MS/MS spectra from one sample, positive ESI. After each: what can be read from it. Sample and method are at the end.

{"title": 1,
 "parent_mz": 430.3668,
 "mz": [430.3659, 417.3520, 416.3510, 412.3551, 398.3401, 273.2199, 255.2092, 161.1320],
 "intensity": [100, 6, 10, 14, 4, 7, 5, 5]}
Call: Ion formula probably C28H48NO2+. May be an in-source fragment. tR 220 s.

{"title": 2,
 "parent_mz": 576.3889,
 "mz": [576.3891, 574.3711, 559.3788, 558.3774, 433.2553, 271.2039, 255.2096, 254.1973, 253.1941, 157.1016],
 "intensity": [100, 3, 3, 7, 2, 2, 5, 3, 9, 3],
 "ann": ["precursor", "", "", "C33H52NO6+ (H2O lost)", "", "", "C19H27+", "", "C19H25+", "C12H13+"]}
Call: Tentatively 3beta-{O-glucopyranosyloxy}-22alphaN-spirosol-5-ene, CC1CCC2(NC1)OC1CC3C4CC=C5CC(OC6OC(CO)C(O)C(O)C6O)CCC5(C)C4CCC3(C)C1C2C or a related isomer (C33H53NO7, [M+H]+). Class: Steroids and steroid derivatives. Estimated probability 0.53. tR 202 s.
Structure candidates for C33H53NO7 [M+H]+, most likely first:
  3beta-{O-glucopyranosyloxy}-22alphaN-spirosol-5-ene, CC1CCC2(NC1)OC1CC3C4CC=C5CC(OC6OC(CO)C(O)C(O)C6O)CCC5(C)C4CCC3(C)C1C2C, p=0.53
  none of these, p=0.47

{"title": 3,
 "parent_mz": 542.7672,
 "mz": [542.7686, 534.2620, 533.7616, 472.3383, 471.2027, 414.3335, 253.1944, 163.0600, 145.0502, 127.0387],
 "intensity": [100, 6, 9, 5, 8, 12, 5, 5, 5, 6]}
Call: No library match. Formula: undetermined. tR 203 s.

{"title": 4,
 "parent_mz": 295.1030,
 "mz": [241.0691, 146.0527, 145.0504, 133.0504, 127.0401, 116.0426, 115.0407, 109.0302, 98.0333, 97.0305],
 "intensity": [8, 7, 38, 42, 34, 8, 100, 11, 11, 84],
 "ann": ["", "", "C6H9O4+", "C5H9O4+", "C6H7O3+", "", "C5H7O3+", "", "", ""]}
Call: Likely formula C11H18O9 ([M+H]+, ion C11H19O9+). Estimated probability 0.82. tR 206 s.
Structure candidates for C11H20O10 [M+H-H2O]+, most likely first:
  Vicianose, OC1COC(OCC2OC(O)C(O)C(O)C2O)C(O)C1O, p=0.12
  none of these, p=0.88

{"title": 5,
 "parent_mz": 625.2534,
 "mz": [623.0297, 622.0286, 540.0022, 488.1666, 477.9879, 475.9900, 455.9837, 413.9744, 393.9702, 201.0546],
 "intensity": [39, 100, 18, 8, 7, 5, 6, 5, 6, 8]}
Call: Ion formula probably C36H37N2O8+. Much of the strong signal is not assigned to this ion. tR 227 s.

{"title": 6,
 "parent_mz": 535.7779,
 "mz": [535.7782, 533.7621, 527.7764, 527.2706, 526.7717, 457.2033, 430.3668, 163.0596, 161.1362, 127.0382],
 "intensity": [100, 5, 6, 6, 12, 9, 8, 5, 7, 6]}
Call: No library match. Formula: undetermined. tR 220 s.

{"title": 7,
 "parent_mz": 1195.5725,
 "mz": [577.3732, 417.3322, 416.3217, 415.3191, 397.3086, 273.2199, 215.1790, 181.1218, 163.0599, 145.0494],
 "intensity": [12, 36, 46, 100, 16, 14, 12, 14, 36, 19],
 "ann": ["", "", "", "C27H43O3+", "C27H41O2+", "", "C16H23+", "C11H17O2+", "C6H11O5+", "C6H9O4+"]}
Call: Tentatively CC(CCC1(O)OC2CC3C4CC=C5CC(OC6OC(CO)C(OC7OC(CO)C(O)C(OC8OCC(O)C(O)C8O)C7OC7OC(CO)C(O)C(O)C7O)C(O)C6O)CCC5(C)C4CCC3(C)C2C1C)COC1OC(CO)C(O)C(O)C1O or a related isomer (C56H92O28, [M+H-H2O]+). Class: Steroids and steroid derivatives. Estimated probability 0.52. tR 202 s.

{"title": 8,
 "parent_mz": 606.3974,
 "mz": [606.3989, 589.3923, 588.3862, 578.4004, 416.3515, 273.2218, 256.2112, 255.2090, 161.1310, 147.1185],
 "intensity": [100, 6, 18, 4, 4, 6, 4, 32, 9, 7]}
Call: Ion formula probably C34H56NO8+. A better scan would help confirm this. tR 222 s.

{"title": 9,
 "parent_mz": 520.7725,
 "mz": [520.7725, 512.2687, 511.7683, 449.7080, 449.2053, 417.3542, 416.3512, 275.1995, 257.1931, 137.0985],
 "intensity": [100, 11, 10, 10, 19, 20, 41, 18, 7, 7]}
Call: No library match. Formula: undetermined. tR 221 s.

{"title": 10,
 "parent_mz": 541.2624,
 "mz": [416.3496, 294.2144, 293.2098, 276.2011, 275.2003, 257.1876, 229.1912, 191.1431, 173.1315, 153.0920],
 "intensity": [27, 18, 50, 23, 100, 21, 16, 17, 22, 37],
 "ann": ["", "", "C18H29O3+", "", "C18H27O2+", "", "", "C13H19O+", "", "C9H13O2+"]}
Call: Likely formula C27H40O11 ([M+H]+, ion C27H41O11+). Estimated probability 0.74. tR 219 s.

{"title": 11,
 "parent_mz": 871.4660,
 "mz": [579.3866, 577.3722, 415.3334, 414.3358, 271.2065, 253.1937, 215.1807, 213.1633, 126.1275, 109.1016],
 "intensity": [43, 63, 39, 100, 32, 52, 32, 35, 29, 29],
 "ann": ["C33H55O8+", "C33H53O8+", "", "", "C19H27O+", "", "C16H23+", "C16H21+", "", "C8H13+"]}
Call: Ion formula probably C44H71O17+. Estimated probability 0.89. tR 203 s.
Structure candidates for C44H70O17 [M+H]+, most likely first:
  Spicatoside A, CC1CCC2(OC1)OC1CC3C4CC=C5CC(O)CC(OC6OC(C)C(O)C(OC7OCC(O)C(O)C7O)C6OC6OC(CO)C(O)C(O)C6O)C5(C)C4CCC3(C)C1C2C, p=0.14
  CC1CCC2(OC1)OC1CC3C4CC=C5CC(OC6OC(CO)C(OC7OC(C)C(O)C(O)C7O)C(O)C6OC6OC(O)C(O)C(O)C6O)CCC5(C)C4CCC3(C)C1C2C, p=0.11
  CC1CCC2(OC1)OC1CC3C4CC=C5CC(OC6OC(CO)C(OC7OC(O)C(O)C(O)C7O)C(O)C6OC6OC(C)C(O)C(O)C6O)CCC5(C)C4CCC3(C)C1C2C, p=0.09
  CC1CCC2(OC1)OC1CC3C4CC=C5CC(OC6OC(COC7OC(CO)C(O)C7O)C(O)C(OC7OC(CO)C(O)C(O)C7O)C6O)CCC5(C)C4CCC3(C)C1C2C, p=0.06
  CC1CCC2(OC1)OC1CC3C4CC=C5CC(OC6OC(CO)C(OC7OC(COO)C(O)C7O)C(O)C6OC6OC(C)C(O)C(O)C6O)CCC5(C)C4CCC3(C)C1C2C, p=0.06
  none of these, p=0.54

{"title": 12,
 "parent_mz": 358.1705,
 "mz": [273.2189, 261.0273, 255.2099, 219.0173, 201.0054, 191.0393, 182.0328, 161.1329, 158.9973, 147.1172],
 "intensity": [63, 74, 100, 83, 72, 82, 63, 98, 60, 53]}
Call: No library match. Formula: undetermined. Small ions: 161.1329 C12H17+, 147.1172 C11H15+. tR 212 s.

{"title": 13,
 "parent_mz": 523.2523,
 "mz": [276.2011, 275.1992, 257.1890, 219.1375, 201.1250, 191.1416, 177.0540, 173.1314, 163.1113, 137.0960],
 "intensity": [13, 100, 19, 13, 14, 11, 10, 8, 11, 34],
 "ann": ["", "C18H27O2+", "C18H25O+", "C14H19O2+", "", "", "C10H9O3+", "", "C11H15O+", "C9H13O+"]}
Call: Ion formula probably C27H39O10+. Estimated probability 0.65. tR 228 s.
Structure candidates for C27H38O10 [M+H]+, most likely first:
  CC(C=CC1=C(C)C(=O)CCC1(C)C)=CC=CC(C)OC1OC(COC(=O)CC(=O)O)C(O)C(O)C1O (in silico), p=0.12
  none of these, p=0.88

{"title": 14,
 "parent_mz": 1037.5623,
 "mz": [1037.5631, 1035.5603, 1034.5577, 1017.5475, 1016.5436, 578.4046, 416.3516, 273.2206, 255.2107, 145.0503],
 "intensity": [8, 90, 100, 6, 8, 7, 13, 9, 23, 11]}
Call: Likely formula C49H81NO21 ([M+NH4]+, ion C49H85N2O21+). Much of the strong signal is not assigned to this ion. tR 212 s.

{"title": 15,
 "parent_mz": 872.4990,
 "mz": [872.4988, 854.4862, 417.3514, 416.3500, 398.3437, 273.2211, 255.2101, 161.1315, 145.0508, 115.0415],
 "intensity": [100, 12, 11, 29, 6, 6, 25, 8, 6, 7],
 "ann": ["precursor", "C44H72NO15+ (H2O lost)", "", "", "C27H44NO+", "C19H29O+", "C19H27+", "", "C6H9O4+", ""]}
Call: Likely formula C44H73NO16 ([M+H]+, ion C44H74NO16+). Class: Steroids and steroid derivatives. Estimated probability 0.97. tR 213 s.
Structure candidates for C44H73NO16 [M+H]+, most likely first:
  CC1CCC2(NC1)OC1CC3C4CCC5CC(OC6OC(CO)C(OC7OC(CO)C(O)C(O)C7OC7OCC(O)C(O)C7O)C(O)C6O)CCC5(C)C4CCC3(C)C1C2C, p=0.07
  CC1CCC2(NC1)OC1CC3C4CCC5CC(OC6OC(CO)C(O)C(OC7OCC(O)C(O)C7O)C6OC6OC(CO)C(O)C(O)C6O)CCC5(C)C4CCC3(C)C1C2C (in silico), p=0.03
  none of these, p=0.90

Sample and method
Organism: Solanum lycopersicum
Instrument: maXis
Method: maXis QTOF, C18, positive mode
Material: petiole
Project: 3D Nightshade MaXis
Tags: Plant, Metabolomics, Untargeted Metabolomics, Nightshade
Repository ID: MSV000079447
